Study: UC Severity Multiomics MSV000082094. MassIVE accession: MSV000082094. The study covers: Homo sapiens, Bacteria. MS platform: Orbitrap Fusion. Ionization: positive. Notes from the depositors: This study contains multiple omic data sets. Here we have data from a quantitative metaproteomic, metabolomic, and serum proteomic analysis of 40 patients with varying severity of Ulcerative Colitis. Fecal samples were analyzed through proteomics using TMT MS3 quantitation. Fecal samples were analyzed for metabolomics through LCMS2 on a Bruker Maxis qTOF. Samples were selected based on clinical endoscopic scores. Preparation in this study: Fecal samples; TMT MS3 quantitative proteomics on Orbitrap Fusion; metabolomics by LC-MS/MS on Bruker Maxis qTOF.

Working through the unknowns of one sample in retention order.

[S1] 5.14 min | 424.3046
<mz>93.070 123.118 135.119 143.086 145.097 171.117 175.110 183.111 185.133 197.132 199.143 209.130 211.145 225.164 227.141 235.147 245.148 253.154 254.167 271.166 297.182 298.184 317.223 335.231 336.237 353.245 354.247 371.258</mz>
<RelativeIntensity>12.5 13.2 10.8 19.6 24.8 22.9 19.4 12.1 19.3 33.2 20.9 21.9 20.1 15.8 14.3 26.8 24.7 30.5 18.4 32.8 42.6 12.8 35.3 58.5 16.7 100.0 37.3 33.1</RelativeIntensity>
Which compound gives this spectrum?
Tentatively 7-Ketodeoxycholic acid, CC(CCC(=O)O)C1CCC2C3C(=O)CC4CC(O)CCC4(C)C3CC(O)C12C or a related isomer (C24H38O5, [M+NH4]+). Some main peaks are unassigned, so the spectrum may be mixed.

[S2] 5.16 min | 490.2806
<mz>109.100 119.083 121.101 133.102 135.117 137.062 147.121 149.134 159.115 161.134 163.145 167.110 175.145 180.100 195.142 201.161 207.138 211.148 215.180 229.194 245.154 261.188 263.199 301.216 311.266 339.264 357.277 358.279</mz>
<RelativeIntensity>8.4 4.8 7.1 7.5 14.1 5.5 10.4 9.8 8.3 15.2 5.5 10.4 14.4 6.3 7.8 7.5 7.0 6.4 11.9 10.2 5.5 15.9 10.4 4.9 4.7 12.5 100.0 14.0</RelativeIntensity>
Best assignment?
Ion C24H44NO7S+, likely [M+NH4]+ of C24H40O7S; structure open. Some main peaks are unassigned, so the spectrum may be mixed.

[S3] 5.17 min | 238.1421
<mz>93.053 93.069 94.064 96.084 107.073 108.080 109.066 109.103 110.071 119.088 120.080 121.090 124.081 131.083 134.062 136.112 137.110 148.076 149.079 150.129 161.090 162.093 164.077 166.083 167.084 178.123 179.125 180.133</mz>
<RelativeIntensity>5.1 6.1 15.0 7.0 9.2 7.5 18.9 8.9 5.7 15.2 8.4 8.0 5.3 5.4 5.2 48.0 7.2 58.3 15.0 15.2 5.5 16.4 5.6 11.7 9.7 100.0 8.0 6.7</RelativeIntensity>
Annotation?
Ion C13H20NO3+, likely [M+H]+ of C13H19NO3; structure open. A better scan would help confirm this. (p = 0.88).
Assigned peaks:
  178.123 C11H16NO+ loss of C2H4O2
  167.084 C13H11+ loss of H9NO3
  150.129 C10H16N+ loss of C3H4O3
  148.076 C9H10NO+ loss of C4H10O2
  136.112 C9H14N+
  120.080 C8H10N+
  109.066 C7H9O+
  108.080 C7H10N+
  94.064 C6H8N+
  93.069 C7H9+
  93.053 C3H9O3+

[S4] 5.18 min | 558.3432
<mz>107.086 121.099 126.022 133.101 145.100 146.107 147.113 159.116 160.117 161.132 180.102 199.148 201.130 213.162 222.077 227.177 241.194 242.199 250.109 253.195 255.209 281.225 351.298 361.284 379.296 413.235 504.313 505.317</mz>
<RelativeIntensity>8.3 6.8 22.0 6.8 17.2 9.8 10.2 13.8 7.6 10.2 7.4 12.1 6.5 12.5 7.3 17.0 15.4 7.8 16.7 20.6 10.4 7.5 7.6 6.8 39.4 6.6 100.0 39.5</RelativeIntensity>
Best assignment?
Tentatively CC(CCCC(C)C1CCC2C3C(O)CC4CC(O)CCC4(C)C3CC(O)C12C)C(=O)NCCS(=O)(=O)O or a related isomer (C29H51NO7S, [M+H]+). Class: Steroids and steroid derivatives. (p = 0.50).
Possible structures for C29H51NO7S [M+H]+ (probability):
  CC(CCCC(C)C1CCC2C3C(O)CC4CC(O)CCC4(C)C3CC(O)C12C)C(=O)NCCS(=O)(=O)O, p=40%
  CC(CCCC(C)C1CCC2C3C(O)CC4CC(O)CC(O)C4(C)C3CCC12C)C(=O)NCCS(=O)(=O)O, p=6%
  something else, p=54%
Assigned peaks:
  504.313 C29H46NO4S+ loss of 3 H2O
  413.235 C22H37O5S+
  379.296 C27H39O+
  281.225 C21H29+
  255.209 C19H27+
  253.195 C19H25+
  250.109 C10H20NO4S+
  241.194 C18H25+
  227.177 C17H23+
  213.162 C16H21+
  201.130 C11H21OS+
  199.148 C15H19+
  180.102 C10H14NO2+
  161.132 C12H17+
  159.116 C12H15+
  145.100 C11H13+
  133.101 C10H13+
  126.022 C2H8NO3S+
  107.086 C8H11+

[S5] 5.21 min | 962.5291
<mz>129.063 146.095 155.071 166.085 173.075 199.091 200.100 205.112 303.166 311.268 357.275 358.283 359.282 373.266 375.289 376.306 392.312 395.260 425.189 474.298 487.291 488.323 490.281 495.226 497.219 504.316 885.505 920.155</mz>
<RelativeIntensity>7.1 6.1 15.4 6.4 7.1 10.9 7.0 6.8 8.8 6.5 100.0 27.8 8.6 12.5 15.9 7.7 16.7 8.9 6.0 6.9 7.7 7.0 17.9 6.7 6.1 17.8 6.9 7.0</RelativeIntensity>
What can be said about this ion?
Likely CC(CCC(=O)O)C1CCC2C3CCC4CC(OS(=O)(=O)O)CCC4(C)C3CC(O)C12C or a close isomer (C24H40O7S, [2M+NH4]+). Class: Steroids and steroid derivatives. This ion alone may not settle the call. (p = 0.77).
Assigned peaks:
  357.275 C24H37O2+
  166.085 C9H12NO2+
  155.071 C8H11O3+
  146.095 C10H12N+

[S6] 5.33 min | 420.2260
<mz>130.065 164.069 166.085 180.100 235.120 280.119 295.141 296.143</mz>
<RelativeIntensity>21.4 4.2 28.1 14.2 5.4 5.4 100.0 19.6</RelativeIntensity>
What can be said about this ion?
Best ion formula, uncertain: C25H30N3O3+. (p = 0.61).
Assigned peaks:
  295.141 C18H19N2O2+
  180.100 C10H14NO2+
  166.085 C9H12NO2+
  164.069 C9H10NO2+
  130.065 C9H8N+

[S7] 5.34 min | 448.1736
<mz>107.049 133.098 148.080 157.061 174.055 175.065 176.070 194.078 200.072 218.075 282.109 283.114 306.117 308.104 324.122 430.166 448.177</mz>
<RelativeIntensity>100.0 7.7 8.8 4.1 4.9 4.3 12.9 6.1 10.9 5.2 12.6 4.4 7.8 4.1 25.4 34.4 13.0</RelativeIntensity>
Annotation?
Mass differences fit H2O to 430.166. Candidate ion formulas, none certain: C18H30N3O8S+ 0.45; C21H31NNaO6S+ 0.17. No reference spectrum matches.

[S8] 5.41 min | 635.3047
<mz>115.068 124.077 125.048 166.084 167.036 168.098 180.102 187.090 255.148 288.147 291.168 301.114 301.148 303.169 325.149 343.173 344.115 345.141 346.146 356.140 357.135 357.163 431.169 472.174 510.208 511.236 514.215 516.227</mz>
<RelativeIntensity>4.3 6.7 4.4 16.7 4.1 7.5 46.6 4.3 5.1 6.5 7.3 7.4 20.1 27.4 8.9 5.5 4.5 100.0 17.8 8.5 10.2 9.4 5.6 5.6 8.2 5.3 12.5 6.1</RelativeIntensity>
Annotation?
Ion C34H43N4O8+, likely [M+H]+ of C34H42N4O8; structure open. Class: Tetrapyrroles and derivatives. A better scan would help confirm this. (p = 0.81).
Assigned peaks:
  516.227 C33H30N3O3+
  514.215 C26H32N3O8+
  510.208 C28H32NO8+
  357.163 C16H25N2O7+
  356.140 C22H18N3O2+
  325.149 C14H21N4O5+
  303.169 C17H23N2O3+
  301.148 C12H21N4O5+
  301.114 C11H17N4O6+
  255.148 C16H19N2O+
  180.102 C10H14NO2+
  168.098 C4H14N3O4+

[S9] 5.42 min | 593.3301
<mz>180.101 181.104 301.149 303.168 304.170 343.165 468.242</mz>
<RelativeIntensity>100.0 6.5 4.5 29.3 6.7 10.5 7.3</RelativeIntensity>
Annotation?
Tentatively Urobilinogen, CCC1=C(C)C(Cc2[nH]c(Cc3[nH]c(CC4NC(=O)C(C)=C4CC)c(C)c3CCC(=O)O)c(CCC(=O)O)c2C)NC1=O (C33H44N4O6, [M+H]+). Class: Tetrapyrroles and derivatives. (p = 0.64).
Possible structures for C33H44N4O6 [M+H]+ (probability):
  Urobilinogen, CCC1=C(C)C(Cc2[nH]c(Cc3[nH]c(CC4NC(=O)C(C)=C4CC)c(C)c3CCC(=O)O)c(CCC(=O)O)c2C)NC1=O, p=64%
  CCC1=C(C)C(Cc2[nH]c(Cc3[nH]c(CC4NC(=O)C(CC)=C4C)c(C)c3CCC(=O)O)c(CCC(=O)O)c2C)NC1=O, p=6%
  something else, p=30%
Assigned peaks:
  343.165 C19H23N2O4+
  301.149 C12H21N4O5+
  180.101 C10H14NO2+

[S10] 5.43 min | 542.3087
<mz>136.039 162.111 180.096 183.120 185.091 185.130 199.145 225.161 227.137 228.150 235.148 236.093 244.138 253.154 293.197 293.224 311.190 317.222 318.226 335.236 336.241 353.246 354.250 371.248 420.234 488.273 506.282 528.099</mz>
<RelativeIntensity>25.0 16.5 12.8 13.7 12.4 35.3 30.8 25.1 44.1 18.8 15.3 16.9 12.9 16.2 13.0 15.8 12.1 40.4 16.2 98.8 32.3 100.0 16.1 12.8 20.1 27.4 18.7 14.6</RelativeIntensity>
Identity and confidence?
Best ion formula, uncertain: C31H44NO7+. This ion alone may not settle the call. (p = 0.52).
Assigned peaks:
  420.234 C23H34NO6+
  353.246 C24H33O2+
  335.236 C24H31O+
  293.224 C22H29+
  293.197 C14H29O6+
  236.093 C12H14NO4+
  235.148 C18H19+
  225.161 C17H21+
  185.130 C14H17+
  162.111 C7H16NO3+
  136.039 C7H6NO2+

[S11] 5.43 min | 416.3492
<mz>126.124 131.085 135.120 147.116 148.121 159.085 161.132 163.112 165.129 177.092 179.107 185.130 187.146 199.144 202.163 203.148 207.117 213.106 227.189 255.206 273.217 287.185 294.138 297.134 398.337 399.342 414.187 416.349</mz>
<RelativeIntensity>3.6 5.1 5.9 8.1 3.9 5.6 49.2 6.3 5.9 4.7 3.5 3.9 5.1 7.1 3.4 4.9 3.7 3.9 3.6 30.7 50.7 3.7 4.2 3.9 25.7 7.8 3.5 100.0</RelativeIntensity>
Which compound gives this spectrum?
Tentatively Tomatidine, CC1CCC2(NC1)OC1CC3C4CCC5CC(O)CCC5(C)C4CCC3(C)C1C2C (C27H45NO2, [M+H]+).

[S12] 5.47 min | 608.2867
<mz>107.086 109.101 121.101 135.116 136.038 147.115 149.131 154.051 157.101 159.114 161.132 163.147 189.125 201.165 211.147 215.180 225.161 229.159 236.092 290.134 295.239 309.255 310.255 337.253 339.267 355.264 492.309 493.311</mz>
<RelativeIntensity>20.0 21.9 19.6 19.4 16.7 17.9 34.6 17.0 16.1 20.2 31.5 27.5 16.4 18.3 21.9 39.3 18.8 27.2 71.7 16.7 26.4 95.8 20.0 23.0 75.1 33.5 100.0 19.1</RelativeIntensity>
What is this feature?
Ion C31H46NO9S+, likely [M+H]+ of C31H45NO9S; structure open. (p = 0.89).
Possible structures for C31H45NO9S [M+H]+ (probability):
  CC(CCC(=O)Nc1ccc(O)c(C(=O)O)c1)C1CCC2C3CCC4CC(OS(=O)(=O)O)CCC4(C)C3CC(O)C12C (in silico), p=21%
  something else, p=79%
Assigned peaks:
  492.309 C28H46NO4S+
  339.267 C24H35O+
  309.255 C23H33+
  295.239 C22H31+
  236.092 C12H14NO4+
  229.159 C16H21O+
  225.161 C17H21+
  211.147 C16H19+
  189.125 C13H17O+
  163.147 C12H19+
  161.132 C12H17+
  157.101 C12H13+
  154.051 C7H8NO3+
  149.131 C11H17+
  147.115 C11H15+
  136.038 C7H6NO2+
  135.116 C10H15+
  121.101 C9H13+
  109.101 C8H13+
  107.086 C8H11+

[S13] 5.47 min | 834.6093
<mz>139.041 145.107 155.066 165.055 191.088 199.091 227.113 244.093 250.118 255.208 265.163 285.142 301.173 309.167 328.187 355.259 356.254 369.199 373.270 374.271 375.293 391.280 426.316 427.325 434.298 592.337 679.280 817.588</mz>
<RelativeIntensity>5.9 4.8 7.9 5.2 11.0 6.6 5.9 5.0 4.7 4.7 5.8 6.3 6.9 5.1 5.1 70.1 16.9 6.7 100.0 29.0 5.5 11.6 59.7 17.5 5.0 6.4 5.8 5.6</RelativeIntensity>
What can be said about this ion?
Best ion formula, uncertain: C48H84NO10+. (p = 0.52).
Assigned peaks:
  817.588 C48H81O10+ loss of NH3
  391.280 C24H39O4+
  373.270 C24H37O3+
  309.167 C17H25O5+
  265.163 C12H25O6+
  255.208 C19H27+
  227.113 C8H19O7+
  165.055 C9H9O3+

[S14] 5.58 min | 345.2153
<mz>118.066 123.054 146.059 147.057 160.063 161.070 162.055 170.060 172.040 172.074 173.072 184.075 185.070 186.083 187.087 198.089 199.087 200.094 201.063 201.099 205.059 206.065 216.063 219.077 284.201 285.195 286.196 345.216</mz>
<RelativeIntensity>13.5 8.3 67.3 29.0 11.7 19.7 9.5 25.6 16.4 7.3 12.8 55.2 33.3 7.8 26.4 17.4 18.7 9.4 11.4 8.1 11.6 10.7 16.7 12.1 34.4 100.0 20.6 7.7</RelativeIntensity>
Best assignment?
Mass differences fit C2H4O2 to 285.195. Candidate ion formulas, none certain: C20H29N2O3+ 0.90. If right, neutral C20H28N2O3, [M+H]+. Under C20H29N2O3+: main product ions: 285.195 C18H25N2O+, 284.201 C19H26NO+, 219.077 C11H11N2O3+, 216.063 C12H10NO3+, 205.059 C10H9N2O3+, 199.087 C12H11N2O+, 198.089 C13H12NO+, 187.087 C11H11N2O+, 185.070 C11H9N2O+, 184.075 C12H10NO+, 173.072 C10H9N2O+, 172.074 C11H10NO+, 172.040 C10H6NO2+, 170.060 C11H8NO+, 162.055 C9H8NO2+, 161.070 C9H9N2O+, 146.059 C9H8NO+, 123.054 C6H7N2O+, 118.066 C8H8N+. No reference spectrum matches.

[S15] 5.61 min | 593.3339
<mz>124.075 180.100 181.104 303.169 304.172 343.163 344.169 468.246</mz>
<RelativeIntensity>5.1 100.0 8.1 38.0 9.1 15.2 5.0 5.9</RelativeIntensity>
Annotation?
Tentatively Urobilinogen, CCC1=C(C)C(Cc2[nH]c(Cc3[nH]c(CC4NC(=O)C(C)=C4CC)c(C)c3CCC(=O)O)c(CCC(=O)O)c2C)NC1=O (C33H44N4O6, [M+H]+). Class: Tetrapyrroles and derivatives. (p = 0.65).
Possible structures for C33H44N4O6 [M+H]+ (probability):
  Urobilinogen, CCC1=C(C)C(Cc2[nH]c(Cc3[nH]c(CC4NC(=O)C(C)=C4CC)c(C)c3CCC(=O)O)c(CCC(=O)O)c2C)NC1=O, p=65%
  CCC1=C(C)C(Cc2[nH]c(Cc3[nH]c(CC4NC(=O)C(CC)=C4C)c(C)c3CCC(=O)O)c(CCC(=O)O)c2C)NC1=O, p=6%
  something else, p=29%
Assigned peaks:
  468.246 C26H34N3O5+
  303.169 C17H23N2O3+
  180.100 C10H14NO2+
  124.075 C7H10NO+

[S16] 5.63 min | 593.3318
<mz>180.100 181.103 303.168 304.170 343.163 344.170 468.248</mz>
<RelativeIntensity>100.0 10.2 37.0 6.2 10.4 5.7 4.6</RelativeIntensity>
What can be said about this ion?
Tentatively Urobilinogen, CCC1=C(C)C(Cc2[nH]c(Cc3[nH]c(CC4NC(=O)C(C)=C4CC)c(C)c3CCC(=O)O)c(CCC(=O)O)c2C)NC1=O (C33H44N4O6, [M+H]+). Class: Tetrapyrroles and derivatives. (p = 0.65).
Possible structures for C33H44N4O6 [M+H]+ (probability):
  Urobilinogen, CCC1=C(C)C(Cc2[nH]c(Cc3[nH]c(CC4NC(=O)C(C)=C4CC)c(C)c3CCC(=O)O)c(CCC(=O)O)c2C)NC1=O, p=65%
  CCC1=C(C)C(Cc2[nH]c(Cc3[nH]c(CC4NC(=O)C(CC)=C4C)c(C)c3CCC(=O)O)c(CCC(=O)O)c2C)NC1=O, p=6%
  something else, p=29%
Assigned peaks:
  180.100 C10H14NO2+

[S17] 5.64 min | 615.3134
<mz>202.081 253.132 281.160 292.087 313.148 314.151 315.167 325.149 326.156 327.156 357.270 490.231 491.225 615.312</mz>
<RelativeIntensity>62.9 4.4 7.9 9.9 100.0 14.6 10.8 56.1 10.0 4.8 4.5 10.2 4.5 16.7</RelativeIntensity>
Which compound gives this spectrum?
Tentatively Urobilinogen, CCC1=C(C)C(Cc2[nH]c(Cc3[nH]c(CC4NC(=O)C(C)=C4CC)c(C)c3CCC(=O)O)c(CCC(=O)O)c2C)NC1=O (C33H44N4O6, [M+Na]+). Class: Tetrapyrroles and derivatives. (p = 0.70).
Possible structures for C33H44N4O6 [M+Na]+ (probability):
  Urobilinogen, CCC1=C(C)C(Cc2[nH]c(Cc3[nH]c(CC4NC(=O)C(C)=C4CC)c(C)c3CCC(=O)O)c(CCC(=O)O)c2C)NC1=O, p=70%
  CCC1=C(C)C(Cc2[nH]c(Cc3[nH]c(CC4NC(=O)C(CC)=C4C)c(C)c3CCC(=O)O)c(CCC(=O)O)c2C)NC1=O, p=8%
  something else, p=22%

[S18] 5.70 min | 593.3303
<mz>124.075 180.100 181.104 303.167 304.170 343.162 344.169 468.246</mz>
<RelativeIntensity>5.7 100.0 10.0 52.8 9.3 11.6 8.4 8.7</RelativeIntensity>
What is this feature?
Tentatively Urobilinogen, CCC1=C(C)C(Cc2[nH]c(Cc3[nH]c(CC4NC(=O)C(C)=C4CC)c(C)c3CCC(=O)O)c(CCC(=O)O)c2C)NC1=O (C33H44N4O6, [M+H]+). Class: Tetrapyrroles and derivatives. (p = 0.69).
Possible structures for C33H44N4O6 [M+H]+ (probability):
  Urobilinogen, CCC1=C(C)C(Cc2[nH]c(Cc3[nH]c(CC4NC(=O)C(C)=C4CC)c(C)c3CCC(=O)O)c(CCC(=O)O)c2C)NC1=O, p=69%
  CCC1=C(C)C(Cc2[nH]c(Cc3[nH]c(CC4NC(=O)C(CC)=C4C)c(C)c3CCC(=O)O)c(CCC(=O)O)c2C)NC1=O, p=6%
  something else, p=25%
Assigned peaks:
  468.246 C26H34N3O5+
  124.075 C7H10NO+

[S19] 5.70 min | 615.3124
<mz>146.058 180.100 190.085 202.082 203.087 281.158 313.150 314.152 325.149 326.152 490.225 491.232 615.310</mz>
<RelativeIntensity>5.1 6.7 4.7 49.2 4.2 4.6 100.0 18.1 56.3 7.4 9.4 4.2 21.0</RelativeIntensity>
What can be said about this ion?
Likely Urobilinogen, CCC1=C(C)C(Cc2[nH]c(Cc3[nH]c(CC4NC(=O)C(C)=C4CC)c(C)c3CCC(=O)O)c(CCC(=O)O)c2C)NC1=O (C33H44N4O6, [M+Na]+). Class: Tetrapyrroles and derivatives. (p = 0.72).
Possible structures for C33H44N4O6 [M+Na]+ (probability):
  Urobilinogen, CCC1=C(C)C(Cc2[nH]c(Cc3[nH]c(CC4NC(=O)C(C)=C4CC)c(C)c3CCC(=O)O)c(CCC(=O)O)c2C)NC1=O, p=72%
  CCC1=C(C)C(Cc2[nH]c(Cc3[nH]c(CC4NC(=O)C(CC)=C4C)c(C)c3CCC(=O)O)c(CCC(=O)O)c2C)NC1=O, p=8%
  something else, p=20%
Assigned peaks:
  615.310 precursor
  190.085 C11H12NO2+
  180.100 C8H15NNaO2+
  146.058 C7H9NNaO+
